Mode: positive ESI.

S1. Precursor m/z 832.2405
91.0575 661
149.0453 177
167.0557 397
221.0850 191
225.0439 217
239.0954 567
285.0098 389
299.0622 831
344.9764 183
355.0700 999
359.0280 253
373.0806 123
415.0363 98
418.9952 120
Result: Reads as siloxane background ion. tR 12.7 min.

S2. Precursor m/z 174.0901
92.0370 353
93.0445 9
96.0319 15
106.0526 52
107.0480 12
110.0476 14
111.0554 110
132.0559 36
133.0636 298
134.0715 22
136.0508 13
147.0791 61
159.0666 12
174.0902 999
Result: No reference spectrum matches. No confident formula. Neutral losses: HCN to 147.0791. By mass alone: 134.0715 C7H8N3+, 132.0559 C7H6N3+. tR 12.8 min.

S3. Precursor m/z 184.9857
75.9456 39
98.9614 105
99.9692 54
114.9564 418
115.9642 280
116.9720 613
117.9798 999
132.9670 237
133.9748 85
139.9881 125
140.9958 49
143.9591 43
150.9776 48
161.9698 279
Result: Reads as inorganic or metal-containing ion. tR 12.8 min.

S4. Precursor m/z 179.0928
81.0450 77 C4H5N2+ (loss of C4H6N2O)
95.0605 255 C5H7N2+ (loss of C3H4N2O)
97.0398 58 C4H5N2O+ (loss of C4H6N2)
97.0762 88 C5H9N2+ (loss of C3H2N2O)
110.0716 80 C5H8N3+ (loss of C3H3NO)
111.0919 61 C6H11N2+ (loss of C2N2O)
120.0558 60 C6H6N3+ (loss of C2H5NO)
122.0715 58 C6H8N3+ (loss of C2H3NO)
136.0870 115 C7H10N3+ (loss of HNCO)
137.0824 999 C6H9N4+ (loss of C2H2O)
138.1028 155
161.0829 72 C8H9N4+ (loss of H2O)
162.1032 129
179.0936 279 C8H11N4O+ precursor
Result: Likely formula C8H10N4O ([M+H]+, ion C8H11N4O+). tR 12.8 min.

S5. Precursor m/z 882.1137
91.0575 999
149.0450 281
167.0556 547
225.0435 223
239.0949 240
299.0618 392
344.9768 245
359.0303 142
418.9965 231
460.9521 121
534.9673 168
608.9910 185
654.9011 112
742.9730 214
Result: Reads as siloxane background ion. tR 12.8 min.

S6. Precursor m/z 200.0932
77.0139 33
81.0451 33
109.0398 277
118.0401 594 C6H4N3+ (loss of C4H6N2)
120.0557 42 C6H6N3+ (loss of C4H4N2)
122.0709 54 C6H8N3+ (loss of C4H2N2)
132.0559 144 C7H6N3+ (loss of C3H4N2)
133.0636 204 C7H7N3+•
136.0508 999
159.0668 750 C8H7N4+ (loss of C2H3N)
160.0746 853 C8H8N4+•
173.0824 127 C9H9N4+ (loss of HCN)
177.0772 55
200.0930 843 C10H10N5+ precursor
Result: Composition C10H10N5+; not identified further. tR 13.0 min.

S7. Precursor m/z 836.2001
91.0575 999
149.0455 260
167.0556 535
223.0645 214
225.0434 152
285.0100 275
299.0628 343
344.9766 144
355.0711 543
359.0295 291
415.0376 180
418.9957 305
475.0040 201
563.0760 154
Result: Reads as siloxane background ion. tR 13.0 min.

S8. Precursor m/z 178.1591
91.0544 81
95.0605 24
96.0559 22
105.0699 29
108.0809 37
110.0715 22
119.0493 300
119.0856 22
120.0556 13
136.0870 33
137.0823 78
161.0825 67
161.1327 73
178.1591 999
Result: Likely formula C12H19N ([M+H]+, ion C12H20N+). tR 13.1 min.

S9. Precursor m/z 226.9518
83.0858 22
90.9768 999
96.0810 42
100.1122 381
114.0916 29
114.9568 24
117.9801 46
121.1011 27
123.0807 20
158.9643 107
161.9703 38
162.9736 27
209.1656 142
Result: Reads as salt cluster ion (C3H3O6Na4+). A better scan would help confirm this. tR 13.1 min.

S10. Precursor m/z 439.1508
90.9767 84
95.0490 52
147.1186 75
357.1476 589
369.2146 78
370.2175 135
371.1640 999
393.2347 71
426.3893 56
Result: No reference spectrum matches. Candidate ion formulas, none certain: C26H24NaO5+ 0.13. By mass alone: 95.0490 C6H7O+. tR 13.1 min.

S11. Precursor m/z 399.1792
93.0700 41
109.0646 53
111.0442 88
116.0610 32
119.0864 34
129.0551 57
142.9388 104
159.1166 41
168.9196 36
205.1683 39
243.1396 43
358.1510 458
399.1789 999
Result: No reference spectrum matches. No confident formula. By mass alone: 159.1166 C12H15+, 129.0551 C6H9O3+, 111.0442 C6H7O2+, 109.0646 C7H9O+, 93.0700 C7H9+. tR 13.1 min.

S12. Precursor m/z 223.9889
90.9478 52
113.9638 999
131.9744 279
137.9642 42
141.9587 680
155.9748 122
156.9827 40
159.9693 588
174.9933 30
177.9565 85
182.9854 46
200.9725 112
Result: Reads as inorganic or metal-containing ion. tR 13.1 min.

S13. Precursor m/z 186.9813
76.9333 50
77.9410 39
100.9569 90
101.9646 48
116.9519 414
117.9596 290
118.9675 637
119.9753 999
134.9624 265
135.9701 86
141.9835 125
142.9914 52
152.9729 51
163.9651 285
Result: Reads as inorganic or metal-containing ion. tR 13.1 min.

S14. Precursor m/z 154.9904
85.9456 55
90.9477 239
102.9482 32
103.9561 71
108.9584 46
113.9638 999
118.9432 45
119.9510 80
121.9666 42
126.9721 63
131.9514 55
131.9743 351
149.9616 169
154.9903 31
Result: Reads as inorganic or metal-containing ion. tR 13.1 min.

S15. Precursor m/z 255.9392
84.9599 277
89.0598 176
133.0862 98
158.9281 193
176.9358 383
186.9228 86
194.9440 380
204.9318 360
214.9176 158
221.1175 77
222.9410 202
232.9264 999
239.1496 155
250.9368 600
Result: Reads as inorganic or metal-containing ion. tR 13.2 min.

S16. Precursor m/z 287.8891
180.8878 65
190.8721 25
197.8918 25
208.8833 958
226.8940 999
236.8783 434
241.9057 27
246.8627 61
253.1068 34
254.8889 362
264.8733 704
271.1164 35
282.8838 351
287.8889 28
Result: Reads as inorganic or metal-containing ion. tR 13.2 min.

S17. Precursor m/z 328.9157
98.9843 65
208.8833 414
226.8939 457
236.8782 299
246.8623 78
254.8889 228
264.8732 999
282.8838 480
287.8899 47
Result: Reads as inorganic or metal-containing ion. tR 13.2 min.

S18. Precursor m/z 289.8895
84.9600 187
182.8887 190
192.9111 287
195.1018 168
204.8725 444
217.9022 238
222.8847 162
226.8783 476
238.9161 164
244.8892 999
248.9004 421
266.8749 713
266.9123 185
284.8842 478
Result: Reads as inorganic or metal-containing ion. tR 13.2 min.

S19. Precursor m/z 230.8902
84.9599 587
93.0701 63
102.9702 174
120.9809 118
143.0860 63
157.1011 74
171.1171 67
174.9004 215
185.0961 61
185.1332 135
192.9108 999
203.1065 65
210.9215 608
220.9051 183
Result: Reads as inorganic or metal-containing ion. A better scan would help confirm this. tR 13.2 min.

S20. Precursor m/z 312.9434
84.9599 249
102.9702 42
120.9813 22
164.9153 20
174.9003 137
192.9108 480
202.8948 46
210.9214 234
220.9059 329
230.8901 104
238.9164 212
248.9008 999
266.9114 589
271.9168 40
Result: Reads as inorganic or metal-containing ion. tR 13.2 min.

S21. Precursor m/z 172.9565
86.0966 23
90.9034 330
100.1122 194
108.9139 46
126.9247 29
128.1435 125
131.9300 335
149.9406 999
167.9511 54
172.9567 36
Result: Reads as iron adduct ion (FeC4H6N2Cl+). tR 13.2 min.

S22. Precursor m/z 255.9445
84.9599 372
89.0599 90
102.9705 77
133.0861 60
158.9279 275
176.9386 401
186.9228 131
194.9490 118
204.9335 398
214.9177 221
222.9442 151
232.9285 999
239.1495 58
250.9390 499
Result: Reads as inorganic or metal-containing ion. tR 13.2 min.

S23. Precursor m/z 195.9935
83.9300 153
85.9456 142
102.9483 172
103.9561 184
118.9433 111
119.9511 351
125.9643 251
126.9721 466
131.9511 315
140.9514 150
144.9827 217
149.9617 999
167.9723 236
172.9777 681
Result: Reads as inorganic or metal-containing ion. tR 13.3 min.

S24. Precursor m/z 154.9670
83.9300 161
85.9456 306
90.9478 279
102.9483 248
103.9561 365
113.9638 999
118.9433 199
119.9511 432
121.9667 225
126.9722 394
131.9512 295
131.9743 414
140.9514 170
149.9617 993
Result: Reads as inorganic or metal-containing ion. tR 13.3 min.

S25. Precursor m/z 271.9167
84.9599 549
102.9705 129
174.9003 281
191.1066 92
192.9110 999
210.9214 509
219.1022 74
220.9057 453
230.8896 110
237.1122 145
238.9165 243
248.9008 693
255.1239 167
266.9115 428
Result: Reads as inorganic or metal-containing ion. tR 13.3 min.

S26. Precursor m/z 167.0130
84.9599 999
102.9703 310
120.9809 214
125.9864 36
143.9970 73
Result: Reads as inorganic or metal-containing ion. tR 13.3 min.

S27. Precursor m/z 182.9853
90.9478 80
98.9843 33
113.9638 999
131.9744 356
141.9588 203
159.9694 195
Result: Reads as inorganic or metal-containing ion. tR 13.3 min.

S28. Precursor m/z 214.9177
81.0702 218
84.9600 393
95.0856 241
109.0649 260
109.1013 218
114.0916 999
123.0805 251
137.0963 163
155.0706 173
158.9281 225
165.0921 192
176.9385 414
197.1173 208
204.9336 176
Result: Reads as inorganic or metal-containing ion. A better scan would help confirm this. tR 13.3 min.

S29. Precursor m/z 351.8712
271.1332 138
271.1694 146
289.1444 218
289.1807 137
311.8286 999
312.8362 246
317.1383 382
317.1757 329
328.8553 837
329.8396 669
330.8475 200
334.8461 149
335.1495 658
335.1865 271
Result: Reads as inorganic or metal-containing ion. tR 13.4 min.

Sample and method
Source given for the study: environmental samples
Acquired on: Q Exactive
Study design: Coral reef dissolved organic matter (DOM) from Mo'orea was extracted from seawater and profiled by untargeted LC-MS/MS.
Setting: coral reef, Mo'orea
Method: Q Exactive LC-MS/MS, PPL extract
Material: seawater DOM (PPL extract)
Dataset: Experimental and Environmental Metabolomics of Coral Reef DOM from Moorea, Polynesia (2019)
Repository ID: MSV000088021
